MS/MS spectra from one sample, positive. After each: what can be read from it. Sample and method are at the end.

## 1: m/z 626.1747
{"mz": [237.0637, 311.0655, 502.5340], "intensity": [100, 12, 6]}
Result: Unknown. Observed at 47.6 min.

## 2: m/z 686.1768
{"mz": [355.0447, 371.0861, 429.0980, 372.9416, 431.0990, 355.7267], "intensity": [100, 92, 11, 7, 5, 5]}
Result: Likely siloxane background ion. This scan alone may not settle the call. Observed at 46.5 min.

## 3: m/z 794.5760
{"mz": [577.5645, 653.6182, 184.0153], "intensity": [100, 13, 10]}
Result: Best ion formula, uncertain: C42H83NO10P+. What was isolated is the M+2 isotope of that ion. Observed at 45.8 min.

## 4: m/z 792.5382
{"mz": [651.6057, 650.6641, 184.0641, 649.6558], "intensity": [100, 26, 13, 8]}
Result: Best ion formula, uncertain: C45H77NO8P+. What was isolated is the M+2 isotope of that ion. Observed at 49.9 min.

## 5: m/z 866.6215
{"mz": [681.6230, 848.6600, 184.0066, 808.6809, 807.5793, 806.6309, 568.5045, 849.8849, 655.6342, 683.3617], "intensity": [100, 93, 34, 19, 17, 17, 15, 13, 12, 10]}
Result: Fragments: 655.6342 C45H83O2+, 568.5045 C38H66NO2+. Best ion formula, uncertain: C49H89NO9P+. Observed at 48.2 min.

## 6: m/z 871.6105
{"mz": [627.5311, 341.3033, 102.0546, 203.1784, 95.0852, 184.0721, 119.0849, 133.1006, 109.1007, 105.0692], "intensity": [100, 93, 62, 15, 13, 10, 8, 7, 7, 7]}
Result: Fragments with one fitting formula: 133.1006 C10H13+, 119.0849 C9H11+, 109.1007 C8H13+, 105.0692 C8H9+, 102.0546 C4H8NO2+, 95.0852 C7H11+. Observed at 46.6 min.

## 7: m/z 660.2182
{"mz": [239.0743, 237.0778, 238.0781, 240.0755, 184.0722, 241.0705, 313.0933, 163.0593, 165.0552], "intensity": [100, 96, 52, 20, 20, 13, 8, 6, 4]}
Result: Ranked ion formulas (unconfirmed): C31H38N3O11S+ (100% of fragment height). Fragments with one fitting formula: 163.0593 C6H11O5+. Observed at 49.4 min.

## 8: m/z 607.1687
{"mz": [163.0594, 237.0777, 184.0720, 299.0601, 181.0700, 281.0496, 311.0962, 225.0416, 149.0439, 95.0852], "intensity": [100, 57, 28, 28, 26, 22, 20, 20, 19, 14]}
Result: Fragments with one fitting formula: 163.0594 C6H11O5+, 95.0852 C7H11+. Observed at 49.4 min.

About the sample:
Sample origin: Mus musculus
Mass spectrometer: LTQ Orbitrap Velos Pro
Run details: method: lipidomics LC-MS/MS positive mode, LTQ Orbitrap Velos Pro; time: 7 days; material: lung
Study: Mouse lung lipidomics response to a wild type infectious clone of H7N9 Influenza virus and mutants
Keywords: omics, lipidomics, H7N9
